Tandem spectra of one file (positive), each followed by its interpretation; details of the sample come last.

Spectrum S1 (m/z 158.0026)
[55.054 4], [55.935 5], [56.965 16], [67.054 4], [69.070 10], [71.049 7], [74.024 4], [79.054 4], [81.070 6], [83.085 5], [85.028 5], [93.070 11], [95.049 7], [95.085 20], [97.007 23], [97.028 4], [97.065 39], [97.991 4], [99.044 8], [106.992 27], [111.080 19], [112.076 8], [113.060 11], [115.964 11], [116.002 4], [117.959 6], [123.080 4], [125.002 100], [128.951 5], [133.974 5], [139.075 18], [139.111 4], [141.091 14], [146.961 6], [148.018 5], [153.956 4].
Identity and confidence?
Low-mass fragments fit 85.028 C4H5O2+. Formula: undetermined. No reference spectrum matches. It comes off at 1.7 min.

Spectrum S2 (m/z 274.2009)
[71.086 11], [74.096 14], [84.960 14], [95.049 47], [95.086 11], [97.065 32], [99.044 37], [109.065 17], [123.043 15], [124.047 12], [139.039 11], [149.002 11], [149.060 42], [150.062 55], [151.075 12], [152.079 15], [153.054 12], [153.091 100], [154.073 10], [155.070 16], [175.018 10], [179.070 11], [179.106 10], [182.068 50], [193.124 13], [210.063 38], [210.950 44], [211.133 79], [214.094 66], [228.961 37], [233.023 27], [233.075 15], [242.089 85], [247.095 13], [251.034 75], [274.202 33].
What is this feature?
Likely formula C14H24O4 ([M+NH4]+, ion C14H28NO4+). Much of the strong signal is not assigned to this ion. It comes off at 1.9 min.

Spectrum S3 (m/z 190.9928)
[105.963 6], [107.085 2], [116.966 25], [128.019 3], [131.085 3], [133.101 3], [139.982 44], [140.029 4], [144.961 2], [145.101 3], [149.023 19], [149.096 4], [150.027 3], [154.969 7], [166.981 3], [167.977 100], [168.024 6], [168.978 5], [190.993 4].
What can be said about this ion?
Likely inorganic or metal-containing ion. It comes off at 1.9 min.

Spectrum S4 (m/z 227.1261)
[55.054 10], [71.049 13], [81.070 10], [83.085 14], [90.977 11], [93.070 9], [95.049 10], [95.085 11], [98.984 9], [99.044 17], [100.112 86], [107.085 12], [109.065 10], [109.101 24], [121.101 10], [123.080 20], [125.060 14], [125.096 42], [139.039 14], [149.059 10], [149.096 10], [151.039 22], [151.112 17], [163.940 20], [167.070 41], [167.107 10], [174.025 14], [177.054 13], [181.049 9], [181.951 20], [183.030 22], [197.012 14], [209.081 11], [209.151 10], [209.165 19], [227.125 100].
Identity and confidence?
Best ion formula, uncertain: C10H20NaO4+. This spectrum alone may not be enough to confirm it. It comes off at 1.8 min.

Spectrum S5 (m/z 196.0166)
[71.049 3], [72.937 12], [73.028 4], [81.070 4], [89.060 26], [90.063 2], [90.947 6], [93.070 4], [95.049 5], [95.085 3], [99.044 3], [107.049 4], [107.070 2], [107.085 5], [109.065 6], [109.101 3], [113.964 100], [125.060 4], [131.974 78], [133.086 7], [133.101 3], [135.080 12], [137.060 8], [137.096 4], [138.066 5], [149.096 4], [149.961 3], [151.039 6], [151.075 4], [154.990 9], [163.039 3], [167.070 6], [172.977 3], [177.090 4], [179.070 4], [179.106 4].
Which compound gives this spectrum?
Likely iron adduct ion: FeC6H10N3O+. It comes off at 1.7 min.

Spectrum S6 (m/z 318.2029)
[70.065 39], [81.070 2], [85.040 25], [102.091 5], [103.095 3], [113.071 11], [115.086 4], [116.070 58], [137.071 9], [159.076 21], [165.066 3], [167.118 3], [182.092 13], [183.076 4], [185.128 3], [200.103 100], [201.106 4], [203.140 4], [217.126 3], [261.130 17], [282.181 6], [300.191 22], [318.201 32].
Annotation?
Best ion formula, uncertain: C14H28N3O5+. It comes off at 1.7 min.
Peak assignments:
- 318.201 C14H28N3O5+ precursor
- 300.191 C14H26N3O4+ loss of H2O
- 282.181 C14H24N3O3+ loss of 2 H2O
- 200.103 C8H14N3O3+
- 159.076 C6H11N2O3+
- 137.071 C7H9N2O+
- 116.070 C5H10NO2+
- 113.071 C5H9N2O+
- 102.091 C5H12NO+
- 85.040 C3H5N2O+
- 70.065 C4H8N+

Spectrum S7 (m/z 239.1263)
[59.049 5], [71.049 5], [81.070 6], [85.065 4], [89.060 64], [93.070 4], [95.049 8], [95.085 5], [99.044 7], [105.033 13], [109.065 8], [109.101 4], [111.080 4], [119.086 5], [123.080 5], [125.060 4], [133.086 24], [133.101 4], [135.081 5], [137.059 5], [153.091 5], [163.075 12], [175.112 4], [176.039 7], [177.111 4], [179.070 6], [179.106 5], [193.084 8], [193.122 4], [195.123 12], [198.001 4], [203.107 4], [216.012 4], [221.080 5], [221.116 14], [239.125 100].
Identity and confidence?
Mass differences fit H2O to 221.116, C2H6O to 193.084. Low-mass fragments fit 153.091 C9H13O2+, 135.081 C9H11O+, 133.101 C10H13+, 133.086 C6H13O3+, 125.060 C7H9O2+, 123.080 C8H11O+, 119.086 C9H11+, 111.080 C7H11O+, 109.101 C8H13+, 109.065 C7H9O+, 99.044 C5H7O2+, 95.085 C7H11+, 95.049 C6H7O+, 93.070 C7H9+, 89.060 C4H9O2+, 85.065 C5H9O+, 81.070 C6H9+, 71.049 C4H7O+, 59.049 C3H7O+. Formula: undetermined. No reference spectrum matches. It comes off at 1.8 min.

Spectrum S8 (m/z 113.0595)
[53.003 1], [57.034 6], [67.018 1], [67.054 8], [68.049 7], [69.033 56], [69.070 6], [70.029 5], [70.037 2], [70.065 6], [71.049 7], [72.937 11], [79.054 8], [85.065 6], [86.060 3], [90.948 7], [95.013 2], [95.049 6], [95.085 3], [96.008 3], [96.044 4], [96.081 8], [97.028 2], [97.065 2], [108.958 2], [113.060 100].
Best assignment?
Mass differences fit H2O to 95.049, C2H2O to 71.049, CO2 to 69.070, CH2O2 to 67.054. Low-mass fragments fit 95.049 C6H7O+, 85.065 C5H9O+, 79.054 C6H7+, 71.049 C4H7O+, 70.029 C3H4NO+, 69.070 C5H9+, 69.033 C4H5O+, 68.049 C4H6N+, 67.054 C5H7+, 57.034 C3H5O+. Formula: undetermined. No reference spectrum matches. It comes off at 1.9 min.

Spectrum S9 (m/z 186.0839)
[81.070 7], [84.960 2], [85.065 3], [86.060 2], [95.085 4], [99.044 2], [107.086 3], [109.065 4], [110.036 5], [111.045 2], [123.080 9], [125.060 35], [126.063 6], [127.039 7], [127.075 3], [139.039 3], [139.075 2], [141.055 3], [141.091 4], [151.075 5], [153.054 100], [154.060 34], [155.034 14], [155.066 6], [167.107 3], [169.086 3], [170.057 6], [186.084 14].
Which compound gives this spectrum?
Likely 3,4,5-Trimethoxyphenol, COc1cc(O)cc(OC)c1OC or a close isomer (C9H12O4, [M+H]+). What was isolated is the M+1 isotope of that ion. It comes off at 1.7 min.

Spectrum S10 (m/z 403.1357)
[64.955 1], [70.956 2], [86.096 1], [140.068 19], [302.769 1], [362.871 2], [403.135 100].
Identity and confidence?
Best ion formula, uncertain: C19H24NaO8+. Another ion of the same compound would help confirm this. It comes off at 1.7 min.

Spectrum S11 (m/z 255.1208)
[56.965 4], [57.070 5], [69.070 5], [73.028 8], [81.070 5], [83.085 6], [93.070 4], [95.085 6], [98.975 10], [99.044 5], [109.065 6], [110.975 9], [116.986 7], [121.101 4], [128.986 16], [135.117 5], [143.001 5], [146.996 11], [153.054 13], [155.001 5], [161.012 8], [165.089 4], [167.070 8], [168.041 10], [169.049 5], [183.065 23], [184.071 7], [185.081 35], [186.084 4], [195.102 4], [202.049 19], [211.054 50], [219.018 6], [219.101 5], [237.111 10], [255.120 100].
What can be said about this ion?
Mass differences fit H2O to 237.111. Low-mass fragments fit 167.070 C9H11O3+, 153.054 C8H9O3+, 135.117 C10H15+, 109.065 C7H9O+, 99.044 C5H7O2+, 95.085 C7H11+, 93.070 C7H9+, 83.085 C6H11+, 81.070 C6H9+, 73.028 C3H5O2+, 69.070 C5H9+, 57.070 C4H9+. Formula: undetermined. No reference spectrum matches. It comes off at 1.8 min.

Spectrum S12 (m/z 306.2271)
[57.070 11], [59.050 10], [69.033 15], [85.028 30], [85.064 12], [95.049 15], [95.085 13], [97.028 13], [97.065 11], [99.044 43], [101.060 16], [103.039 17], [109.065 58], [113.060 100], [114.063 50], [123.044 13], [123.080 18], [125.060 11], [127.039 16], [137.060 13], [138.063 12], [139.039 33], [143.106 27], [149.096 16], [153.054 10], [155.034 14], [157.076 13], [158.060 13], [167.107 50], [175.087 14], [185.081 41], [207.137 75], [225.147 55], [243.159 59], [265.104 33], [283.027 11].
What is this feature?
Likely formula C15H28O5 ([M+NH4]+, ion C15H32NO5+). This scan alone may not settle the call. It comes off at 1.8 min.
Peak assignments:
- 243.159 C13H23O4+ loss of C2H9NO
- 207.137 C13H19O2+ loss of C2H13NO3
- 167.107 C10H15O2+
- 153.054 C8H9O3+
- 149.096 C10H13O+
- 143.106 C8H15O2+
- 139.039 C7H7O3+
- 137.060 C8H9O2+
- 127.039 C6H7O3+
- 125.060 C7H9O2+
- 123.080 C8H11O+
- 123.044 C7H7O2+
- 113.060 C6H9O2+
- 109.065 C7H9O+
- 103.039 C4H7O3+
- 101.060 C5H9O2+
- 99.044 C5H7O2+
- 97.065 C6H9O+
- 97.028 C5H5O2+
- 95.085 C7H11+
- 95.049 C6H7O+
- 85.064 C5H9O+
- 85.028 C4H5O2+
- 69.033 C4H5O+
- 59.050 C3H7O+
- 57.070 C4H9+

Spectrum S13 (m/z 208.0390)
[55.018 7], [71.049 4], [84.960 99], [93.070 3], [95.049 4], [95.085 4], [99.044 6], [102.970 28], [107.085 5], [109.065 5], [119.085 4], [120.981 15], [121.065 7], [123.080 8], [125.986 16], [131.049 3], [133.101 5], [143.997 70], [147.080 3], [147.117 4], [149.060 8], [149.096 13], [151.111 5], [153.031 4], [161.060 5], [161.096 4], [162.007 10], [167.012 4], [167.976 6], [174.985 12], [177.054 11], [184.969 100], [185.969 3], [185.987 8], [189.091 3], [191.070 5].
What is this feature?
Low-mass fragments fit 99.044 C5H7O2+, 55.018 C3H3O+. Formula: undetermined. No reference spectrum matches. It comes off at 1.7 min.

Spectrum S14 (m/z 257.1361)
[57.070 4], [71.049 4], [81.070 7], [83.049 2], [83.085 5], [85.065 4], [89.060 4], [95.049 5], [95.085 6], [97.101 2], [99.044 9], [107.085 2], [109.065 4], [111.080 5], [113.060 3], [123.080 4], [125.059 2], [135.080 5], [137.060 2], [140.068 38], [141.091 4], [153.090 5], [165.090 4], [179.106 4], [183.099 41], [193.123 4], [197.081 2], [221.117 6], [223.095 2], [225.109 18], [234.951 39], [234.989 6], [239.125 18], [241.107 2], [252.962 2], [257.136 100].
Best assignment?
Mass differences fit H2O to 239.125, CH4O to 225.109. Low-mass fragments fit 141.091 C8H13O2+, 135.080 C9H11O+, 125.059 C7H9O2+, 107.085 C8H11+, 97.101 C7H13+, 95.085 C7H11+, 89.060 C4H9O2+, 85.065 C5H9O+, 83.085 C6H11+, 81.070 C6H9+, 71.049 C4H7O+, 57.070 C4H9+. Formula: undetermined. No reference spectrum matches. It comes off at 1.8 min.

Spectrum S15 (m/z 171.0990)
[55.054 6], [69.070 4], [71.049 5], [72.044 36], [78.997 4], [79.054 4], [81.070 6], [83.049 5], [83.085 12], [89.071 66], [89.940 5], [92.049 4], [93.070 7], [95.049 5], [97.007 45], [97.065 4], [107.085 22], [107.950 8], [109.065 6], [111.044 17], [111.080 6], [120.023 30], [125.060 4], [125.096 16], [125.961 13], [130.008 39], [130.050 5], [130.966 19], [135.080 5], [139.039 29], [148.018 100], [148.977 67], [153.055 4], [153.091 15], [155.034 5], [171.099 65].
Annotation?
Low-mass fragments fit 111.044 C6H7O2+, 95.049 C6H7O+. Formula: undetermined. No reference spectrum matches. It comes off at 1.8 min.

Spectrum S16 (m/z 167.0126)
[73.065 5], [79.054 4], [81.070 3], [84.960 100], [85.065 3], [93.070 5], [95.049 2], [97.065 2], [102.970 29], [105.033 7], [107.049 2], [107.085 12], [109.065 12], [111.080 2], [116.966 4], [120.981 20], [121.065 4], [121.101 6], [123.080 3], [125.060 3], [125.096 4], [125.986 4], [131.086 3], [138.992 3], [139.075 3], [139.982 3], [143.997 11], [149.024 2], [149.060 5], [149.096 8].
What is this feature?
Likely inorganic or metal-containing ion. It comes off at 1.8 min.

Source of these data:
Source given for the study: built environment
MS platform: Q Exactive
Extract: 50% ethanol
Method: C18 positive ESI Q Exactive Plus
Dataset: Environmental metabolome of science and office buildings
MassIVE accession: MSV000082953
